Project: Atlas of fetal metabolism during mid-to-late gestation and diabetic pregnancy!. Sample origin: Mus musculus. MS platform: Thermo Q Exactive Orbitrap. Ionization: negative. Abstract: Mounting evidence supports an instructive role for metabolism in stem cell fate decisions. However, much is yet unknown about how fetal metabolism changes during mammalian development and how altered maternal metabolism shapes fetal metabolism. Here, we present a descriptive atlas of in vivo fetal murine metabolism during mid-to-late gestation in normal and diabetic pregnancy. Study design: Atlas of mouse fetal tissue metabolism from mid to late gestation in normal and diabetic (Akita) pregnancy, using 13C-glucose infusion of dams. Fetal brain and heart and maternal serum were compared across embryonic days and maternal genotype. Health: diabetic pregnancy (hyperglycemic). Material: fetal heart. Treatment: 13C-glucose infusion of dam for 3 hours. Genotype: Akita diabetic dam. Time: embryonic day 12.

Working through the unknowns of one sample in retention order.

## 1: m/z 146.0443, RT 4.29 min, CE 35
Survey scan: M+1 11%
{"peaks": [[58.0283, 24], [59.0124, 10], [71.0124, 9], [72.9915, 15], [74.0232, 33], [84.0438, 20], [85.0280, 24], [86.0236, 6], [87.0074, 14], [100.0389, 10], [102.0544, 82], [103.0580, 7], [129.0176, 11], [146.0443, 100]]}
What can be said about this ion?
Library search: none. No confident formula. Neutral losses: NH3 to 129.0176, CO2 to 102.0544, CH2O2 to 100.0389, C2H5NO2 to 71.0124.

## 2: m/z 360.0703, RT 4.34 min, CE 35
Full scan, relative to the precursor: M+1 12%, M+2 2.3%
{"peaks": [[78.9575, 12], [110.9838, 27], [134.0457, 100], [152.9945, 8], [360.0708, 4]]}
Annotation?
Likely COP(=O)(O)OCC1OC(n2cnc3c(N)ncnc32)C(O)C1O (C11H16N5O7P, [M-H]-). Likely class: Purine nucleotides.
Chance of each structure for C11H16N5O7P [M-H]-: COP(=O)(O)OCC1OC(n2cnc3c(N)ncnc32)C(O)C1O, p=72%; COP(=O)(O)OC1C(CO)OC(n2cnc3c(N)ncnc32)C1O, p=3%; none of these, p=25%
Annotated peaks: 134.0457 C4H8NO4-; 360.0708 C11H15N5O7P- (precursor)

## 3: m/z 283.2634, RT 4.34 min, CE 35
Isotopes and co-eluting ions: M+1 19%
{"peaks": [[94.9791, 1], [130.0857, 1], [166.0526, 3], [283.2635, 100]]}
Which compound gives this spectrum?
Ion formula probably C18H35O2-.

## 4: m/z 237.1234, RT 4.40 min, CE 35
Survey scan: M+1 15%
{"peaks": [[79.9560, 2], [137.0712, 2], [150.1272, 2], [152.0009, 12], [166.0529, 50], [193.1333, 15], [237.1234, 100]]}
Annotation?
Ion formula probably C12H17N2O3-. This scan alone may not settle the call.

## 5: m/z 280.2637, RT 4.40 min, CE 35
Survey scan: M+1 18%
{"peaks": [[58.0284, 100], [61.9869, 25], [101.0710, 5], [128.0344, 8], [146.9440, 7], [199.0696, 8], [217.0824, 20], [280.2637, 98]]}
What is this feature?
Ion formula probably C18H34NO-.

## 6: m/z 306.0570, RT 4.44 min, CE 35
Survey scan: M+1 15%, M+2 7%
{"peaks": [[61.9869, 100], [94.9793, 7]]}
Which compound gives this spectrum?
Likely inorganic or metal-containing ion. This scan alone may not settle the call.

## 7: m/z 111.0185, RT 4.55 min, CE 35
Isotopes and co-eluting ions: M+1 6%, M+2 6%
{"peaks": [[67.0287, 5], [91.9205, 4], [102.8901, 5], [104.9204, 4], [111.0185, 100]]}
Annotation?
Likely inorganic or metal-containing ion.

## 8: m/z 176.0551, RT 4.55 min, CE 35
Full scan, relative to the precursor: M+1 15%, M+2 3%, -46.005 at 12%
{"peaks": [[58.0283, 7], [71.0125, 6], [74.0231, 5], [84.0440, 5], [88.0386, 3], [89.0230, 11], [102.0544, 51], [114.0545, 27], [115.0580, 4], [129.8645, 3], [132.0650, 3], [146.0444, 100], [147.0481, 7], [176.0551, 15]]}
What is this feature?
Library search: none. No confident formula. Neutral losses: CH2O to 146.0444, C2H2O3 to 102.0544.
